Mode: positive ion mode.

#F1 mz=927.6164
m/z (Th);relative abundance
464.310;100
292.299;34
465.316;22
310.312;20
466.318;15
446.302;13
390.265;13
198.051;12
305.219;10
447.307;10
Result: Ion formula probably C46H93N2O12P2+. Another ion of the same compound would help confirm this. Confidence 0.87. Retention 6.4 min.
Peak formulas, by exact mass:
- m/z 198.051 C5H13NO5P+
- m/z 292.299 C20H38N+
- m/z 305.219 C18H29N2O2+

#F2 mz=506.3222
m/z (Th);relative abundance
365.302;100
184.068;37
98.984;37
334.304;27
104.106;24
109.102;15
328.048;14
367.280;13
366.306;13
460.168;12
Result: The ion is C25H49NO7P+. Retention 6.4 min.

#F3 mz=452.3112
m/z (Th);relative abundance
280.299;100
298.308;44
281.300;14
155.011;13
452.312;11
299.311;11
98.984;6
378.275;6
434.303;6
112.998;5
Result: A weak lead: LPE O-17:1, C22H46NO6P, [M+H]+. Confidence 0.60. Retention 6.4 min.
Peak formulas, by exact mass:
- m/z 98.984 H4O4P+
- m/z 280.299 C19H38N+ loss of C3H9O6P
- m/z 298.308 C19H40NO+ loss of C3H7O5P
- m/z 378.275 C19H41NO4P+ loss of C3H6O2
- m/z 434.303 C22H45NO5P+ loss of H2O
- m/z 452.312 C22H47NO6P+ (precursor)

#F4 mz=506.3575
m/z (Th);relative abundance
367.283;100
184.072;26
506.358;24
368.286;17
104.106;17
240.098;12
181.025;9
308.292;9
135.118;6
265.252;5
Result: The ion is C26H53NO6P+. Retention 6.4 min.

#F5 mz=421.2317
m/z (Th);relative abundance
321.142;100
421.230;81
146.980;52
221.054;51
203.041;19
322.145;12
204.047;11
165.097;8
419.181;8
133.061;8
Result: [M+Na]+ of C18H39O7P; best candidate, uncertain: Tri(butoxyethyl)phosphate, CCCCOCCOP(=O)(OCCOCCCC)OCCOCCCC. Likely class: Organic phosphoric acids and derivatives. Confidence 0.58. Retention 6.5 min.
Chance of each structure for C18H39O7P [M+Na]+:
- 64% Tri(butoxyethyl)phosphate, CCCCOCCOP(=O)(OCCOCCCC)OCCOCCCC
- 36% none of these
Peak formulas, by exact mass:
- m/z 146.980 C2H5NaO4P+
- m/z 221.054 C6H15NaO5P+
- m/z 321.142 C12H27NaO6P+ loss of C6H12O
- m/z 421.230 C18H39NaO7P+ (precursor)

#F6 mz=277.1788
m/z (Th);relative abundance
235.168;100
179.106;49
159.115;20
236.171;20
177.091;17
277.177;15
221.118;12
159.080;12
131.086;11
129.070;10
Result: Likely formula C17H24O3 ([M+H]+, ion C17H25O3+). Confidence 0.83. Retention 6.5 min.
Chance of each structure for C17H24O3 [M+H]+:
- 8% C=C1C(C2C(CCC(C)=O)C2(C)C)=CCC1OC(C)=O
- 3% (6-tert-butyl-2,2,4-trimethyl-3H-1-benzofuran-5-yl) acetate, CC(=O)Oc1c(C(C)(C)C)cc2c(c1C)CC(C)(C)O2
- 3% (3,6-ditert-butyl-2-formylphenyl) acetate, CC(=O)Oc1c(C(C)(C)C)ccc(C(C)(C)C)c1C=O
- 86% none of these
Peak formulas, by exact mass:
- m/z 129.070 C10H9+ loss of C7H16O3
- m/z 131.086 C10H11+ loss of C7H14O3
- m/z 159.080 C11H11O+ loss of C6H14O2
- m/z 177.091 C11H13O2+ loss of C6H12O
- m/z 179.106 C11H15O2+ loss of C6H10O
- m/z 221.118 C13H17O3+ loss of C4H8
- m/z 235.168 C15H23O2+ loss of C2H2O
- m/z 277.177 C17H25O3+ (precursor)

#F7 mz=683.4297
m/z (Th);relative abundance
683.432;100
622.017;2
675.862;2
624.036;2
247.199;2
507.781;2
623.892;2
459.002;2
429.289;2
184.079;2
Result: Ion formula probably C35H64NaO11+. Another ion of the same compound would help confirm this. Retention 6.7 min.

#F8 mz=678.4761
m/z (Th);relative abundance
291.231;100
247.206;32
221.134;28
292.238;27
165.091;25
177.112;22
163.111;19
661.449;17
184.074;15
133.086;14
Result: Tentatively CCCCCCCCCc1ccc(OCCOCCOCCOCCOCCOCCOCCOCCOCCOCCO)cc1 or a related isomer (C35H64O11, [M+NH4]+). Confidence 0.50. Retention 6.7 min.
Chance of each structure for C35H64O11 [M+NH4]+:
- 40% CCCCCCCCCc1ccc(OCCOCCOCCOCCOCCOCCOCCOCCOCCOCCO)cc1
- 10% CCCCCCCCCc1ccccc1OCCOCCOCCOCCOCCOCCOCCOCCOCCOCCO
- 50% none of these
Peak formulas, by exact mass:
- m/z 133.086 C6H13O3+
- m/z 163.111 C11H15O+
- m/z 165.091 C10H13O2+
- m/z 177.112 C8H17O4+
- m/z 184.074 C12H10NO+
- m/z 247.206 C17H27O+
- m/z 291.231 C19H31O2+
- m/z 661.449 C35H65O11+ loss of NH3

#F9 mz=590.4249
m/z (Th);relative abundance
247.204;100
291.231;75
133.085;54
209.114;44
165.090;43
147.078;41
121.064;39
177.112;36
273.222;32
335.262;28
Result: Tentatively CCCCCCCCCc1ccc(OCCOCCOCCOCCOCCOCCOCCOCCO)cc1 or a related isomer (C31H56O9, [M+NH4]+). Likely class: Benzene and substituted derivatives. Confidence 0.52. Retention 6.8 min.
Chance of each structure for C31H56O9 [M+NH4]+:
- 19% CCCCCCC(C)(C)c1ccc(OCCOCCOCCOCCOCCOCCOCCOCCO)cc1
- 19% CCCCCCCCCc1ccc(OCCOCCOCCOCCOCCOCCOCCOCCO)cc1
- 62% none of these
Peak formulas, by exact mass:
- m/z 121.064 C8H9O+
- m/z 165.090 C10H13O2+
- m/z 247.204 C17H27O+
- m/z 273.222 C19H29O+
- m/z 291.231 C19H31O2+

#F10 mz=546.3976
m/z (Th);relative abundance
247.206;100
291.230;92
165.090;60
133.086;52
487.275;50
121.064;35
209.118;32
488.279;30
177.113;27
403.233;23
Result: Ion formula probably C29H56NO8+. This scan alone may not settle the call. Confidence 0.72. Retention 6.8 min.
Chance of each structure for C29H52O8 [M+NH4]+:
- 27% CCCCCCCCCc1ccc(OCCOCCOCCOCCOCCOCCOCCO)cc1
- 73% none of these
Peak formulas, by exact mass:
- m/z 121.064 C8H9O+
- m/z 165.090 C10H13O2+
- m/z 209.118 C12H17O3+
- m/z 247.206 C17H27O+
- m/z 291.230 C19H31O2+
- m/z 403.233 C20H35O8+ loss of C9H21N

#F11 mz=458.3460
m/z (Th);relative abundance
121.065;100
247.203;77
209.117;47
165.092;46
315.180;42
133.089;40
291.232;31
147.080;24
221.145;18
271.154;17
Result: Ion formula probably C25H48NO6+. Confidence 0.83. Retention 6.9 min.
Peak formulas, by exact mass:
- m/z 121.065 C8H9O+
- m/z 147.080 C10H11O+
- m/z 209.117 C12H17O3+
- m/z 247.203 C17H27O+
- m/z 271.154 C14H23O5+ loss of C11H25NO
- m/z 315.180 C16H27O6+ loss of C9H21N

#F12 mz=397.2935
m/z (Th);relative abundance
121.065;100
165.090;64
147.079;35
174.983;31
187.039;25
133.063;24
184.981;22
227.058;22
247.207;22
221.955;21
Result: Ion formula probably C23H41O5+. Much of the strong signal is not assigned to this ion. Retention 6.9 min.

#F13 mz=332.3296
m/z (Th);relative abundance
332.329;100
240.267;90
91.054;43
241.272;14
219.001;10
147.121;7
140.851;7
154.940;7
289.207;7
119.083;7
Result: Tentatively Benzyl-dimethyl-tetradecylammonium, CCCCCCCCCCCCCC[N+](C)(C)Cc1ccccc1 or a related isomer (C23H42N, [M]+). Likely class: Benzene and substituted derivatives. Confidence 0.58. Retention 6.9 min.
Chance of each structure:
- 58% Benzyl-dimethyl-tetradecylammonium, CCCCCCCCCCCCCC[N+](C)(C)Cc1ccccc1 as [M]+
- 4% N-benzylhexadecan-1-amine, CCCCCCCCCCCCCCCCNCc1ccccc1 as [M+H]+
- 38% none of these
Peak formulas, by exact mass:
- m/z 91.054 C7H7+
- m/z 240.267 C16H34N+ loss of C7H8
- m/z 332.329 C23H42N+ (precursor)

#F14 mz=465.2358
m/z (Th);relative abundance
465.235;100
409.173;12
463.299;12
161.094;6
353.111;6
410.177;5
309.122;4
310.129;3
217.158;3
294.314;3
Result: Precursor loses C4H8 to 409.173. Retention 7.2 min.

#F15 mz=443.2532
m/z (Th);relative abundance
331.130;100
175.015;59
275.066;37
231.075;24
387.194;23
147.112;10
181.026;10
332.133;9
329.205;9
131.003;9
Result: Ion formula probably C25H35N2O5+. Confidence 0.57. Retention 7.2 min.
Peak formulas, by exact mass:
- m/z 147.112 C6H15N2O2+
- m/z 231.075 C12H11N2O3+
- m/z 275.066 C13H11N2O5+ loss of C12H24
- m/z 329.205 C16H29N2O5+ loss of C9H6
- m/z 331.130 C17H19N2O5+ loss of C8H16

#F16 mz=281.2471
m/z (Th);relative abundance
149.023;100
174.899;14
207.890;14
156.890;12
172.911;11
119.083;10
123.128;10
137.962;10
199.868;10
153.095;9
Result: Ion formula probably C18H33O2+. This scan alone may not settle the call. Much of the strong signal is not assigned to this ion. Retention 7.3 min.

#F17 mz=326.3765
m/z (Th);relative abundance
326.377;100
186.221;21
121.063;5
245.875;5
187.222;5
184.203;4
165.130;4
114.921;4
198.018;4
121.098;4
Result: Tentatively Didecyl-dimethylammonium, CCCCCCCCCC[N+](C)(C)CCCCCCCCCC or a related isomer (C22H48N, [M]+). Retention 7.6 min.

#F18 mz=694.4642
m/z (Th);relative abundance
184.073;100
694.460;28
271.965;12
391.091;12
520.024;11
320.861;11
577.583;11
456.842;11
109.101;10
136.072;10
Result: A weak lead: PS 29:0, C35H68NO10P, [M+H]+. Confidence 0.59. Retention 7.8 min.
Peak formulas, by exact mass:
- m/z 109.101 C8H13+
- m/z 184.073 C5H15NO4P+
- m/z 694.460 C35H69NO10P+ (precursor)

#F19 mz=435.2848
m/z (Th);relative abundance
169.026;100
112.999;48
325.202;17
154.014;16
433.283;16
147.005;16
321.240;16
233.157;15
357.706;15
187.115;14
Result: Ion formula probably C24H39N2O5+. Much of the strong signal is not assigned to this ion. Retention 7.8 min.

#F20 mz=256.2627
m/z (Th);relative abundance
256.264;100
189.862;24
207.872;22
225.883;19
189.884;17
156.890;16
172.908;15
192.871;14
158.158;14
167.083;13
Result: Ion formula probably C16H34NO+. This scan alone may not settle the call. Much of the strong signal is not assigned to this ion. Retention 7.9 min.

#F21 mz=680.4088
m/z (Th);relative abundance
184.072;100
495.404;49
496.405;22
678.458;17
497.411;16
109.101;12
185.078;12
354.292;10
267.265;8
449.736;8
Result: A weak lead: PS 27:1;O, C33H62NO11P, [M+H]+. This scan alone may not settle the call. Confidence 0.62. Retention 8.1 min.
Peak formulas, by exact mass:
- m/z 109.101 C8H13+
- m/z 184.072 C5H15NO4P+
- m/z 495.404 C30H55O5+ loss of C3H8NO6P
- m/z 497.411 C30H58O3P+ loss of C3H5NO8

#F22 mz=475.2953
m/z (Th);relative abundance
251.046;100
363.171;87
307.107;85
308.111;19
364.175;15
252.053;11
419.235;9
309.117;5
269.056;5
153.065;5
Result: Likely formula C28H43O4P ([M+H]+, ion C28H44O4P+). Likely class: Organic phosphoric acids and derivatives. Confidence 0.87. Retention 8.3 min.
Chance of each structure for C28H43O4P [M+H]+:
- 30% bis(2,4-ditert-butylphenyl) hydrogen phosphate, CC(C)(C)c1ccc(OP(=O)(O)Oc2ccc(C(C)(C)C)cc2C(C)(C)C)c(C(C)(C)C)c1
- 7% bis(2,6-ditert-butylphenyl) hydrogen phosphate, CC(C)(C)c1cccc(C(C)(C)C)c1OP(=O)(O)Oc1c(C(C)(C)C)cccc1C(C)(C)C
- 4% CC(C)(C)CC(C)(C)c1ccc(OP(=O)(O)Oc2ccc(C(C)(C)CC(C)(C)C)cc2)cc1
- 3% bis(3,5-ditert-butylphenyl) hydrogen phosphate, CC(C)(C)c1cc(OP(=O)(O)Oc2cc(C(C)(C)C)cc(C(C)(C)C)c2)cc(C(C)(C)C)c1
- 56% none of these
Peak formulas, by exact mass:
- m/z 307.107 C16H20O4P+ loss of C12H24
- m/z 363.171 C20H28O4P+ loss of C8H16
- m/z 419.235 C24H36O4P+ loss of C4H8

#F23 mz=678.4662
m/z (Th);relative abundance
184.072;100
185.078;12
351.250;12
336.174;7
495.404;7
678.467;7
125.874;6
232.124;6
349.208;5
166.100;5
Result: Probably PC 27:1;O, C35H68NO9P, as [M+H]+. This scan alone may not settle the call. Confidence 0.75. Retention 8.3 min.
Peak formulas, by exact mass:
- m/z 184.072 C5H15NO4P+
- m/z 351.250 C21H35O4+
- m/z 495.404 C30H55O5+ loss of C5H14NO4P
- m/z 678.467 C35H69NO9P+ (precursor)

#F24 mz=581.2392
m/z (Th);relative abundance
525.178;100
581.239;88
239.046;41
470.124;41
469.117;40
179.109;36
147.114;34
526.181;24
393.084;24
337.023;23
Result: Precursor loses C4H8 to 525.178. Retention 8.4 min.

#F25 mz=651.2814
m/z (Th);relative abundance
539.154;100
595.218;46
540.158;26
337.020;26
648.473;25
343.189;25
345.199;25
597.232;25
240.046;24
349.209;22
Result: Precursor loses C4H8 to 595.218. Retention 8.6 min.

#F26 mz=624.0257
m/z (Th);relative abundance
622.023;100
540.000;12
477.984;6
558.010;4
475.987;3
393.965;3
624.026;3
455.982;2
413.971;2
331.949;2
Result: Reads as inorganic or metal-containing ion. This scan alone may not settle the call. Confidence 0.60. Retention 8.6 min.

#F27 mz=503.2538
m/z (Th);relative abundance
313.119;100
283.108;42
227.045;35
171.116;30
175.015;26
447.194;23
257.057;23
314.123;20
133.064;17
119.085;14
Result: Ion formula probably C28H40O6P+. Confidence 0.52. Retention 8.7 min.
Peak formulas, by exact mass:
- m/z 119.085 C9H11+
- m/z 133.064 C9H9O+
- m/z 171.116 C13H15+
- m/z 175.015 C6H8O4P+
- m/z 227.045 C10H12O4P+
- m/z 283.108 C14H20O4P+
- m/z 313.119 C15H22O5P+ loss of C13H18O
- m/z 447.194 C24H32O6P+ loss of C4H8

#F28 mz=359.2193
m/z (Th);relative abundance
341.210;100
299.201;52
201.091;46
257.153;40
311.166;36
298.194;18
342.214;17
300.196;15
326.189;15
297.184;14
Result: Ion formula probably C22H31O4+. Confidence 0.84. Retention 8.8 min.
Peak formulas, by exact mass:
- m/z 201.091 C13H13O2+ loss of C9H18O2
- m/z 257.153 C17H21O2+ loss of C5H10O2
- m/z 297.184 C20H25O2+ loss of C2H6O2
- m/z 299.201 C20H27O2+ loss of C2H4O2
- m/z 341.210 C22H29O3+ loss of H2O

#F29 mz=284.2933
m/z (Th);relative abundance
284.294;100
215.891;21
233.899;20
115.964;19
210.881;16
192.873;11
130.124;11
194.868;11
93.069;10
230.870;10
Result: Ion formula probably C18H38NO+. Much of the strong signal is not assigned to this ion. Retention 8.9 min.

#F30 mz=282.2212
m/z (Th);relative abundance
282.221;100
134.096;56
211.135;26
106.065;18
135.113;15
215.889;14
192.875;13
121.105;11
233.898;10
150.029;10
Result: Likely formula C20H27N ([M+H]+, ion C20H28N+). Retention 9.2 min.

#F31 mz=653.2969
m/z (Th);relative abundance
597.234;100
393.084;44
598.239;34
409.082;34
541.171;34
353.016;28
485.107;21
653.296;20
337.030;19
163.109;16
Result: Precursor loses C4H8 to 597.234. Retention 9.4 min.

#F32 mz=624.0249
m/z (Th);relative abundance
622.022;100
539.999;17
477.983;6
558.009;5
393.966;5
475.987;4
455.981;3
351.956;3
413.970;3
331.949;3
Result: Reads as inorganic or metal-containing ion. This scan alone may not settle the call. Confidence 0.61. Retention 9.8 min.

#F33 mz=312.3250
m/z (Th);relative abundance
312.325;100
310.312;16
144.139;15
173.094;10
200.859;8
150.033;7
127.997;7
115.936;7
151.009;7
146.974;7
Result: Ion formula probably C20H42NO+. Retention 10.0 min.

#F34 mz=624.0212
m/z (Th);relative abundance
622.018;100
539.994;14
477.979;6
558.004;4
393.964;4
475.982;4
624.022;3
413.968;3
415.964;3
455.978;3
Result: Reads as inorganic or metal-containing ion. This scan alone may not settle the call. Confidence 0.78. Retention 10.3 min.

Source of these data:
Source: Homo sapiens
Instrument: maXis
Preparation in this study: 2013 protocol into aqueous and organic fractions; UPLC-QTOF MS on a maXis instrument.
Material: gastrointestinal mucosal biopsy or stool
Method: organic extract, maXis
Study: Human dataset
